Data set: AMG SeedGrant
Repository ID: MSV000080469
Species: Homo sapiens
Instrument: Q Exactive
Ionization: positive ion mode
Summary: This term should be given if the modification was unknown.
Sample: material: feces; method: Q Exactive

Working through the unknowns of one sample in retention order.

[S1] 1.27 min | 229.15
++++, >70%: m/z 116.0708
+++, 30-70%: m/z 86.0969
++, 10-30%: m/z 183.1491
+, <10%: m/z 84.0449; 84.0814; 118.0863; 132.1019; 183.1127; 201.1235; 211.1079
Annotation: Fragments with one fitting formula: 86.0969 C5H12N+. Possible markers: 86.0969 (leucine or isoleucine immonium).

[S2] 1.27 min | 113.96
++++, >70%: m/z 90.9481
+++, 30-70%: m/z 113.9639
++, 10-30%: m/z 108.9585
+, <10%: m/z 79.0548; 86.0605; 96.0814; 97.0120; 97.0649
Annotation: Reads as inorganic or metal-containing ion. A better scan would help confirm this. (p = 0.74)

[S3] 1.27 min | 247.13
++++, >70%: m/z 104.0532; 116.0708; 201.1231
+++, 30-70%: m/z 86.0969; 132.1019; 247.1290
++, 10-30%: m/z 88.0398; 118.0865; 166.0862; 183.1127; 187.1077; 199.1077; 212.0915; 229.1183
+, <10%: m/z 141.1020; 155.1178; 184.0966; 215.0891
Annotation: Fragments with one fitting formula: 132.1019 C6H14NO2+, 116.0708 C5H10NO2+, 86.0969 C5H12N+. Possible markers: 86.0969 (leucine or isoleucine immonium).

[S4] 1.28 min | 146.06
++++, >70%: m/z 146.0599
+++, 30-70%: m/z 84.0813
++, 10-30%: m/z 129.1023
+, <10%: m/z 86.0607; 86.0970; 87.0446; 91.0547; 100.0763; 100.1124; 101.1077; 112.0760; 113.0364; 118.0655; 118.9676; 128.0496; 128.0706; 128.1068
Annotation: Fragments with one fitting formula: 128.0496 C9H6N+, 118.0655 C8H8N+, 84.0813 C5H10N+. Possible markers: 84.0813 (lysine or pipecolate immonium).

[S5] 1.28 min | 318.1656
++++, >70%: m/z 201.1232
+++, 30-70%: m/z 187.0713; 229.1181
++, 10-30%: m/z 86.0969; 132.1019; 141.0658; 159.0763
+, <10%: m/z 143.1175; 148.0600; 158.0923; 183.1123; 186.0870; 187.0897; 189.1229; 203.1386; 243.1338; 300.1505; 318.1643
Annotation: Fragments with one fitting formula: 159.0763 C6H11N2O3+, 132.1019 C6H14NO2+, 86.0969 C5H12N+. Possible markers: 86.0969 (leucine or isoleucine immonium).

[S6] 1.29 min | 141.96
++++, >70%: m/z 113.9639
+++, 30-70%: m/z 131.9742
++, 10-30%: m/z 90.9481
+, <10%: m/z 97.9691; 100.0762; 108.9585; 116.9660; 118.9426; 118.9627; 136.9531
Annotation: Reads as inorganic or metal-containing ion. (p = 0.80)

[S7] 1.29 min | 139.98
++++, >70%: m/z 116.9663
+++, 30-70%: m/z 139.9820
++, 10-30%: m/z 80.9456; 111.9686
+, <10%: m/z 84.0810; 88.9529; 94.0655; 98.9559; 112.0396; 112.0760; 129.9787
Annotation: Reads as inorganic or metal-containing ion. (p = 0.80)

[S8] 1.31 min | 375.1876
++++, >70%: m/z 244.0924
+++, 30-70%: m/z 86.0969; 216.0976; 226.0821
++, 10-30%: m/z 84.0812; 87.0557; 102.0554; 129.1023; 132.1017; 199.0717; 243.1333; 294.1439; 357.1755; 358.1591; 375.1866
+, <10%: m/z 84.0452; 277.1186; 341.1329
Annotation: Fragments with one fitting formula: 132.1017 C6H14NO2+, 129.1023 C6H13N2O+, 86.0969 C5H12N+. Possible markers: 86.0969 (leucine or isoleucine immonium).

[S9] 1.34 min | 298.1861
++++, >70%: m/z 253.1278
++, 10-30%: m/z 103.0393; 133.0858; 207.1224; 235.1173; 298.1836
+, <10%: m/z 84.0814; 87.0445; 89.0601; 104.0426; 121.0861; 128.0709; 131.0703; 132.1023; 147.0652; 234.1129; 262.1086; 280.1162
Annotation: Fragments with one fitting formula: 133.0858 C6H13O3+, 121.0861 C5H13O3+, 89.0601 C4H9O2+.

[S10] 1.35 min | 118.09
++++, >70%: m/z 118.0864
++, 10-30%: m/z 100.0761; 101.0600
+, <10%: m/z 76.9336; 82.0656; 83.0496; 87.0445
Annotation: No annotation.

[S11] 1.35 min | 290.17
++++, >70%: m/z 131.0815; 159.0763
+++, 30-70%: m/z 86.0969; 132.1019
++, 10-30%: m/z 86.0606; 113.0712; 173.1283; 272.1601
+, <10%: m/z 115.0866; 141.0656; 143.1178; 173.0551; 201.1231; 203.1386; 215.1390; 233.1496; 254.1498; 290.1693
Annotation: Fragments with one fitting formula: 159.0763 C6H11N2O3+, 132.1019 C6H14NO2+, 131.0815 C5H11N2O2+.

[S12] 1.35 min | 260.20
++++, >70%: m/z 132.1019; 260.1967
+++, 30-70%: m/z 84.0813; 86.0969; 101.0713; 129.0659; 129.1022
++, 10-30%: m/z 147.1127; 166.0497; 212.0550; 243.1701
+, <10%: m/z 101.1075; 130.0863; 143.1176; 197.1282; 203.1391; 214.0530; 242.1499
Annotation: Fragments with one fitting formula: 86.0969 C5H12N+, 84.0813 C5H10N+. Possible markers: 86.0969 (leucine or isoleucine immonium), 84.0813 (lysine or pipecolate immonium).

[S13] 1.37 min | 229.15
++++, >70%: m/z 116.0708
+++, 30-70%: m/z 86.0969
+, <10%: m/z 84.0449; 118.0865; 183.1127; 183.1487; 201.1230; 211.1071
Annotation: Fragments with one fitting formula: 86.0969 C5H12N+. Possible markers: 86.0969 (leucine or isoleucine immonium).

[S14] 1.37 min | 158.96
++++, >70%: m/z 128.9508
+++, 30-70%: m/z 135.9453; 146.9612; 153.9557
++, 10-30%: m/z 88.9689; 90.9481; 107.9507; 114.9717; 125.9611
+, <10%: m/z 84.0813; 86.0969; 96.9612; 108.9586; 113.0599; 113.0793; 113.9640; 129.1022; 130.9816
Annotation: Reads as inorganic or metal-containing ion. (p = 0.80)

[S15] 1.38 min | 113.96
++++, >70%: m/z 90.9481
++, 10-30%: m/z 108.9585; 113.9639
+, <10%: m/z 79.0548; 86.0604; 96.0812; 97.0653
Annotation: Reads as inorganic or metal-containing ion. A better scan would help confirm this. (p = 0.76)

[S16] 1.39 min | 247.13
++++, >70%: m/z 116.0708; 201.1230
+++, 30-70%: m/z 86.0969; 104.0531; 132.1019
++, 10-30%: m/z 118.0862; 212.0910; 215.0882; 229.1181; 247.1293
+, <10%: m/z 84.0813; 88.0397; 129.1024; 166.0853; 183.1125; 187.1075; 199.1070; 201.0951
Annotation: Fragments with one fitting formula: 132.1019 C6H14NO2+, 116.0708 C5H10NO2+, 86.0969 C5H12N+. Possible markers: 86.0969 (leucine or isoleucine immonium).

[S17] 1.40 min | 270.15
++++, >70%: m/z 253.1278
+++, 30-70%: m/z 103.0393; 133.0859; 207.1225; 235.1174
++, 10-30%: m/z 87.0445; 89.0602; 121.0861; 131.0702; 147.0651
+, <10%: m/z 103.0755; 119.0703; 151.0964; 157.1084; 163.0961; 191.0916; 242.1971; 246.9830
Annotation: Fragments with one fitting formula: 133.0859 C6H13O3+, 121.0861 C5H13O3+, 89.0602 C4H9O2+. Possible markers: 133.0859 (polyethylene glycol unit), 89.0602 (polyethylene glycol unit).

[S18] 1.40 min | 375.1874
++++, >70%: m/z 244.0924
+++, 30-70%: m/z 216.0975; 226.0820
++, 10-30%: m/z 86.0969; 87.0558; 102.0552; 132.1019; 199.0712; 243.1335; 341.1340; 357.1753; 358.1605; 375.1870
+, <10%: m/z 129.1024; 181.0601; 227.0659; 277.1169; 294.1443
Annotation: Fragments with one fitting formula: 132.1019 C6H14NO2+, 102.0552 C4H8NO2+, 86.0969 C5H12N+. Possible markers: 86.0969 (leucine or isoleucine immonium).

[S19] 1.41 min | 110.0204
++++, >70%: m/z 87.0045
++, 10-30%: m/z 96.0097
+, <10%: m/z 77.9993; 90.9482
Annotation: Likely magnesium adduct ion: MgC2H4N3O+. (p = 0.92)

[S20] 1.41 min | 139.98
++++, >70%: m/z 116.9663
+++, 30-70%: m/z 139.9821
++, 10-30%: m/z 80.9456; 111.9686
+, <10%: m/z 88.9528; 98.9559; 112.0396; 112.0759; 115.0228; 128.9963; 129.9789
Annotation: Reads as inorganic or metal-containing ion. (p = 0.80)

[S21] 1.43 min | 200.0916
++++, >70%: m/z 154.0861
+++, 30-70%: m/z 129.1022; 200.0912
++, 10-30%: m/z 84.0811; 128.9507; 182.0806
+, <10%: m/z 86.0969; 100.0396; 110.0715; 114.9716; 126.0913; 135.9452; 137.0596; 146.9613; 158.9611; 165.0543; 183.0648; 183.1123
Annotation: Fragments with one fitting formula: 154.0861 C8H12NO2+, 84.0811 C5H10N+.

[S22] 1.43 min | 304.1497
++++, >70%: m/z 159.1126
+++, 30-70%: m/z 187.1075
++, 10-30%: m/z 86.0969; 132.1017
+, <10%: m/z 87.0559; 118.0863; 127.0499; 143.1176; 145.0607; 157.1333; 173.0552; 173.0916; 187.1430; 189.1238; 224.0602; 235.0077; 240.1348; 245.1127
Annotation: Fragments with one fitting formula: 159.1126 C7H15N2O2+, 132.1017 C6H14NO2+, 86.0969 C5H12N+. Possible markers: 86.0969 (leucine or isoleucine immonium).

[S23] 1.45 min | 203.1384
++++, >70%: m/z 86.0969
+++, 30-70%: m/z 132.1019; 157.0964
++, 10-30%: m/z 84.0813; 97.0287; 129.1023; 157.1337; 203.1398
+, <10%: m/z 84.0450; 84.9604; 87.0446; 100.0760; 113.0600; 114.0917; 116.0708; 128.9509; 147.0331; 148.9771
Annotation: Fragments with one fitting formula: 132.1019 C6H14NO2+, 86.0969 C5H12N+, 84.0813 C5H10N+. Possible markers: 86.0969 (leucine or isoleucine immonium), 84.0813 (lysine or pipecolate immonium).

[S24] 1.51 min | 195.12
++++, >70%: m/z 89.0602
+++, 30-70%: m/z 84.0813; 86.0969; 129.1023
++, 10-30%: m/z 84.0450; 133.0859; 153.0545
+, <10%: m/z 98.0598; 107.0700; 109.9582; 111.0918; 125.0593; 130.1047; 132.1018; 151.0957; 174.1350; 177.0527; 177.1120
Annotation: Fragments with one fitting formula: 129.1023 C6H13N2O+.

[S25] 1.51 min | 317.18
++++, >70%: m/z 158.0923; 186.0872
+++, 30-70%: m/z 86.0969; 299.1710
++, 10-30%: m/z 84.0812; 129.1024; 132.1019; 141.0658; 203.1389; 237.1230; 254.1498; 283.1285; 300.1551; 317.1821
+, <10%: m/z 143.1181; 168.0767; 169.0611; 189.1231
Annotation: Fragments with one fitting formula: 158.0923 C6H12N3O2+, 132.1019 C6H14NO2+, 86.0969 C5H12N+. Possible markers: 86.0969 (leucine or isoleucine immonium).
